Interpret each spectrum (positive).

add_spectrum(spectrum_id=1, precursor_mz=263.1393, msms=[(120.081, 1000, "C8H10N+"), (118.064, 144, "C8H8N+"), (84.080, 135, "C5H10N+"), (174.076, 131), (116.069, 126), (117.067, 112), (130.062, 111), (112.085, 103), (177.094, 97), (254.146, 91), (104.060, 89), (121.038, 84), (110.073, 83), (86.088, 82), (183.098, 81), (206.096, 79), (91.052, 78), (204.015, 73), (103.059, 72), (131.018, 68), (228.903, 65), (85.010, 63), (249.106, 63), (93.079, 60), (119.049, 60, "C8H7O+"), (176.084, 60), (169.099, 59), (184.094, 59), (159.090, 58), (94.072, 57), (179.088, 54), (142.062, 52), (243.100, 52), (139.999, 50), (253.167, 49), (127.037, 47)])
Annotation: Ion C14H19N2O3+, likely [M+H]+ of C14H18N2O3; structure open. A better scan would help confirm this. Retention time: 2.8 min.

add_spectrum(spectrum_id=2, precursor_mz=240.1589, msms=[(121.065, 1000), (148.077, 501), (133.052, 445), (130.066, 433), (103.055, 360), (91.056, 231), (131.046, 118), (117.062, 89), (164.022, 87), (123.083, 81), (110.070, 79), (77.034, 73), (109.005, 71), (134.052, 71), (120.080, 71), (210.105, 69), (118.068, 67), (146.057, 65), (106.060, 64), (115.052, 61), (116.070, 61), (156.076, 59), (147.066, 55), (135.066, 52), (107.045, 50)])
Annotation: Low-mass fragments fit 121.065 C8H9O+, 120.080 C8H10N+. No formula scored well. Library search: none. Retention time: 2.6 min.

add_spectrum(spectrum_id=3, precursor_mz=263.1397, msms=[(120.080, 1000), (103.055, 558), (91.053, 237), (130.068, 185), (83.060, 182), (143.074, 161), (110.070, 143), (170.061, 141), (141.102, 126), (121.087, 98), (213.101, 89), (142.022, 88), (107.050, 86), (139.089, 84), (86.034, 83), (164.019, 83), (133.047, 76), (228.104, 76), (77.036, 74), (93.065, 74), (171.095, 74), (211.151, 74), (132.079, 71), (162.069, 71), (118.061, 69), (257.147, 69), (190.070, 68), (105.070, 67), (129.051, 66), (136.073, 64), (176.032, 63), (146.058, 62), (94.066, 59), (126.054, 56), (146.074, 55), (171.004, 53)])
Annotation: Low-mass fragments fit 141.102 C7H13N2O+, 126.054 C6H8NO2+, 105.070 C8H9+, 83.060 C4H7N2+. No formula scored well. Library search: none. Retention time: 2.8 min.

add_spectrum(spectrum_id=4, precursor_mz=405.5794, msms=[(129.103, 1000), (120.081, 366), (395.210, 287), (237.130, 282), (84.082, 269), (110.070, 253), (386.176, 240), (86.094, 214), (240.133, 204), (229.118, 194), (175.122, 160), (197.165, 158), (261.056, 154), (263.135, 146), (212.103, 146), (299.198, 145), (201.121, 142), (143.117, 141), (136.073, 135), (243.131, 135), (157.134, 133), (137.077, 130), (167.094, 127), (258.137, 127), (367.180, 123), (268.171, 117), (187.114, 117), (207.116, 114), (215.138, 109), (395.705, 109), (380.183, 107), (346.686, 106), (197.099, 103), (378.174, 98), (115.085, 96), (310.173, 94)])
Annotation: Low-mass fragments fit 120.081 C8H10N+. No formula scored well. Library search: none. Retention time: 3.0 min.

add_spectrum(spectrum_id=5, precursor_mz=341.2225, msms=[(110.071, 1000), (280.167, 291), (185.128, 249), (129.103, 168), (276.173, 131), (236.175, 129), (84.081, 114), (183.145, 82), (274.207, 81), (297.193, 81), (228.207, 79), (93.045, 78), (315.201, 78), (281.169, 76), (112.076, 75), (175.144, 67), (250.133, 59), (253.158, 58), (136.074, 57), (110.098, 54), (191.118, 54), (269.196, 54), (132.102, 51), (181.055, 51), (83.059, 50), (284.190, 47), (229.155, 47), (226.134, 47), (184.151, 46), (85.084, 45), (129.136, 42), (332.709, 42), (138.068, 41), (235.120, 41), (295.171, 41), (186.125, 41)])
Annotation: Low-mass fragments fit 132.102 C6H14NO2+, 112.076 C6H10NO+, 110.071 C5H8N3+, 93.045 C5H5N2+. No formula scored well. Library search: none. Retention time: 2.7 min.

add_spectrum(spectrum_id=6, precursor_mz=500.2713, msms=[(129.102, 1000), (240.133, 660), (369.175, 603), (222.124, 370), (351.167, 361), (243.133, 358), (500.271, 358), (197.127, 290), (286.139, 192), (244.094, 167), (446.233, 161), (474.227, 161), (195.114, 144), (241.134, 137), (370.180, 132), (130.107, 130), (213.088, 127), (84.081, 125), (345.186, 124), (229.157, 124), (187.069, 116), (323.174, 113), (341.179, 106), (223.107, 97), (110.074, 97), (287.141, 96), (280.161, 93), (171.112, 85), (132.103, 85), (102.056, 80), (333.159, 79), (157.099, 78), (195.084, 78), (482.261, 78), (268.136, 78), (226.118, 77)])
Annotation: Low-mass fragments fit 129.102 C6H13N2O+, 84.081 C5H10N+. No formula scored well. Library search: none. Retention time: 2.9 min.

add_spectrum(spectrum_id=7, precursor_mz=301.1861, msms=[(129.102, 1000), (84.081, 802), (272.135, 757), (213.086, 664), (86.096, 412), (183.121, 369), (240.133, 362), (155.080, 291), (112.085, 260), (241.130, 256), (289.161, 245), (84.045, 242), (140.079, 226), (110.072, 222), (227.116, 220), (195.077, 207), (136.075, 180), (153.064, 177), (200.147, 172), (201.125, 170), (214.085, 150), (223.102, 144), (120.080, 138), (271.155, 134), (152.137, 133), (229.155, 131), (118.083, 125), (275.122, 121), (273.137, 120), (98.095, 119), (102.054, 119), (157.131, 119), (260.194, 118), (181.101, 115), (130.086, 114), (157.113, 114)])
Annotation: Ion formula probably C13H25N4O4+. Retention time: 2.8 min.

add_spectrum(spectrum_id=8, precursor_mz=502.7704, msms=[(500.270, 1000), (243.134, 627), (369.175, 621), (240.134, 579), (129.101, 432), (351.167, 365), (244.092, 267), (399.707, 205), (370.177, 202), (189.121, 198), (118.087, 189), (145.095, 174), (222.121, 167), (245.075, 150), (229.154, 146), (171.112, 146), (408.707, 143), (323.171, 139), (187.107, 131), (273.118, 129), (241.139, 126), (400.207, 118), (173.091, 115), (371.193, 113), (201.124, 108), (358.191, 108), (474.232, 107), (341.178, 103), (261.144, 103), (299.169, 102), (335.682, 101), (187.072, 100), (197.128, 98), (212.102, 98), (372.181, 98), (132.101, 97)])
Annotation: No formula scored well. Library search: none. Retention time: 2.9 min.

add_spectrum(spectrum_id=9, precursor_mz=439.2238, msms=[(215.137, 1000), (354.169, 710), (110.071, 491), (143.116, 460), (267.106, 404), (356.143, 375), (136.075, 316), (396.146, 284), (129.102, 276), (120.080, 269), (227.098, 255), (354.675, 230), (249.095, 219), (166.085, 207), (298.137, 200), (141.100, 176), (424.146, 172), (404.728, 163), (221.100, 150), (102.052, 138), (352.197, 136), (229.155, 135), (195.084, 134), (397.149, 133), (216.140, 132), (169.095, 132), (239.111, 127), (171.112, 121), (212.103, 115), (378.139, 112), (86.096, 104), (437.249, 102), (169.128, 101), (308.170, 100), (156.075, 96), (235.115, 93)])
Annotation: Low-mass fragments fit 136.075 C8H10NO+, 129.102 C6H13N2O+, 120.080 C8H10N+, 110.071 C5H8N3+, 86.096 C5H12N+. No formula scored well. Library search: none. Retention time: 2.9 min.

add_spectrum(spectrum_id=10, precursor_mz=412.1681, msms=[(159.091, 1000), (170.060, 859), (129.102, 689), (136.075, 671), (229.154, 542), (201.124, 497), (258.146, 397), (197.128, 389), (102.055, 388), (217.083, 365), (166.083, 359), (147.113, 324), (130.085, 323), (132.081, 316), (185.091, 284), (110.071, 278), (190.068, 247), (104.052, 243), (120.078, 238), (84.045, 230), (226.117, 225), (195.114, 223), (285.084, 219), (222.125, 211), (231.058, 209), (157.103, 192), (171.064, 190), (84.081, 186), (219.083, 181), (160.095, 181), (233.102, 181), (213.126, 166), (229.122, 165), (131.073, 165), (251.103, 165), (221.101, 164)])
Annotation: Low-mass fragments fit 147.113 C6H15N2O2+, 136.075 C8H10NO+, 132.081 C9H10N+, 110.071 C5H8N3+, 102.055 C4H8NO2+, 84.081 C5H10N+, 84.045 C4H6NO+. No formula scored well. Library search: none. Retention time: 2.9 min.

add_spectrum(spectrum_id=11, precursor_mz=488.2702, msms=[(229.153, 1000), (201.122, 870, "C9H17N2O3+"), (197.127, 781, "C8H15N5O+•"), (129.103, 770), (132.100, 509), (102.055, 486, "C4H8NO2+"), (86.097, 443, "C5H12N+"), (243.132, 425, "C9H17N5O3+•"), (215.138, 368, "C10H19N2O3+"), (120.079, 365), (229.118, 364, "C10H17N2O4+"), (242.147, 353), (226.119, 351, "C10H16N3O3+"), (136.074, 318, "C6H8N4+•"), (217.077, 307), (129.065, 303, "C5H9N2O2+"), (84.081, 285, "C5H10N+"), (231.095, 279, "C7H13N5O4+•"), (259.086, 267, "C17H11N2O+"), (159.077, 259), (195.078, 255, "C12H9N3+•"), (230.124, 250, "C8H16N5O3+"), (213.096, 233, "C7H17O7+"), (183.111, 230, "C7H13N5O+•"), (141.102, 229, "C7H13N2O+"), (167.074, 229), (110.070, 217, "C5H8N3+"), (241.082, 217, "C10H13N2O5+"), (181.058, 203), (199.070, 199, "C6H9N5O3+•"), (147.111, 194), (202.116, 190), (228.139, 186), (130.062, 180), (164.069, 180, "C7H8N4O+•"), (226.085, 179, "C14H12NO2+")])
Annotation: Ion C21H38N5O8+, likely [M+H]+ of C21H37N5O8; structure open. A better scan would help confirm this. Retention time: 3.0 min.

add_spectrum(spectrum_id=12, precursor_mz=500.2709, msms=[(129.102, 1000, "C6H13N2O+"), (240.134, 699, "C11H18N3O3+"), (369.174, 636), (243.132, 564, "C9H17N5O3+•"), (351.163, 415), (197.130, 396), (500.267, 369, "C22H38N5O8+ precursor"), (446.233, 300), (286.138, 298), (222.123, 286, "C11H16N3O2+"), (474.230, 258), (498.300, 228), (86.096, 208, "C5H12N+"), (84.082, 207), (110.071, 207, "C5H8N3+"), (370.177, 203), (195.111, 191, "C8H13N5O+•"), (268.138, 184, "C10H22NO7+"), (323.170, 181), (145.096, 173), (227.112, 171, "C8H19O7+"), (201.124, 146, "C9H17N2O3+"), (285.149, 136), (328.159, 134), (345.181, 131, "C19H25N2O4+"), (131.117, 130, "C6H15N2O+"), (457.203, 126), (156.075, 124), (241.132, 123, "C15H17N2O+"), (115.087, 121, "C5H11N2O+"), (157.132, 118, "C8H17N2O+"), (201.088, 116), (260.198, 111), (333.154, 109, "C15H25O8+"), (136.075, 108, "C8H10NO+"), (400.233, 108)])
Annotation: Ion formula probably C22H38N5O8+. Retention time: 2.9 min.

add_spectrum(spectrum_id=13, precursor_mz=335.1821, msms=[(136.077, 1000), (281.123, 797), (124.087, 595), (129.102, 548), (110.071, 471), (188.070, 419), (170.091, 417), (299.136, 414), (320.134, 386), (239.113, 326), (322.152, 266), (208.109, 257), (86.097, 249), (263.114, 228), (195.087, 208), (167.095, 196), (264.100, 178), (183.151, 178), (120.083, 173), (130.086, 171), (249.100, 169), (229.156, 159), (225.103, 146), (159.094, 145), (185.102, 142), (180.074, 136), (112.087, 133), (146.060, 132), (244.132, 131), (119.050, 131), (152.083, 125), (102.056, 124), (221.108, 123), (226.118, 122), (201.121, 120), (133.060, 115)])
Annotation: Low-mass fragments fit 170.091 C7H12N3O2+, 130.086 C6H12NO2+, 129.102 C6H13N2O+, 110.071 C5H8N3+. No formula scored well. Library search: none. Retention time: 2.9 min.

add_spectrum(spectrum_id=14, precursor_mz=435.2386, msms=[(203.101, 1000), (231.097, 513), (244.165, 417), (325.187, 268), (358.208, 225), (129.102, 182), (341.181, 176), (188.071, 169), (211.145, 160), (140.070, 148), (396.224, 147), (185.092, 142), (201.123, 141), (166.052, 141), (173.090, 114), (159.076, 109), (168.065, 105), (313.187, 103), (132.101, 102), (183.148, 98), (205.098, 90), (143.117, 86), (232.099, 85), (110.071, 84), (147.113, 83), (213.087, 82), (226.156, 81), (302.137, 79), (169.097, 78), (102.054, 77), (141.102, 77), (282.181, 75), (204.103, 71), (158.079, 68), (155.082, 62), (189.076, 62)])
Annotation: Low-mass fragments fit 159.076 C6H11N2O3+, 147.113 C6H15N2O2+, 141.102 C7H13N2O+, 140.070 C7H10NO2+, 129.102 C6H13N2O+, 110.071 C5H8N3+, 102.054 C4H8NO2+. No formula scored well. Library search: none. Retention time: 0.6 min.

add_spectrum(spectrum_id=15, precursor_mz=263.1389, msms=[(120.080, 1000, "C8H10N+"), (103.055, 427, "C8H7+"), (121.086, 118), (110.070, 102), (130.067, 89), (146.062, 81), (188.070, 79, "C11H10NO2+"), (115.055, 77, "C9H7+"), (187.108, 65, "C8H15N2O3+"), (91.045, 64), (149.106, 61, "C9H13N2+"), (149.055, 60), (112.087, 60), (205.047, 59), (93.068, 58), (83.059, 56), (129.104, 56), (133.051, 55), (112.115, 51), (180.046, 50), (138.066, 49), (225.133, 48), (105.070, 48, "C8H9+"), (119.045, 48, "C3H7N2O3+"), (132.083, 48), (151.019, 47), (216.053, 47), (96.080, 46, "C6H10N+"), (238.137, 46), (179.060, 43, "C12H7N2+"), (98.079, 43), (104.079, 43), (108.079, 43), (104.055, 42), (143.016, 42), (139.017, 42)])
Annotation: Ion formula probably C14H19N2O3+. Class: Carboxylic acids and derivatives. Retention time: 2.8 min.

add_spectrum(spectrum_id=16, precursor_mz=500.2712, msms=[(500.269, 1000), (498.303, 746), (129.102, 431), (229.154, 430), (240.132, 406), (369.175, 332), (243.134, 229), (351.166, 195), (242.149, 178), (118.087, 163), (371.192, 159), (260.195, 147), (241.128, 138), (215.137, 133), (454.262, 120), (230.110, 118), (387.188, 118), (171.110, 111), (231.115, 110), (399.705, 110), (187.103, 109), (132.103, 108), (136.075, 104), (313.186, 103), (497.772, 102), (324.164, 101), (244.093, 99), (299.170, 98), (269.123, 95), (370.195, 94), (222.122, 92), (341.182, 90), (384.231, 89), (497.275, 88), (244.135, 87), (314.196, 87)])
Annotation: Low-mass fragments fit 136.075 C8H10NO+, 129.102 C6H13N2O+. No formula scored well. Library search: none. Retention time: 2.8 min.

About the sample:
Species: Homo sapiens
Mass spectrometer: maXis
Study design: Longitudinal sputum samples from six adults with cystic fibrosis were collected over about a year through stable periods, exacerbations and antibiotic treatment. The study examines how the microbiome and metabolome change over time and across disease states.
Run details: extract: ethyl acetate and methanol; material: sputum; clinical group: cystic fibrosis; method: Bruker maXis Impact II, C18 reversed-phase LC-MS/MS
Project: Longitudinal CF Sputum Samples
MassIVE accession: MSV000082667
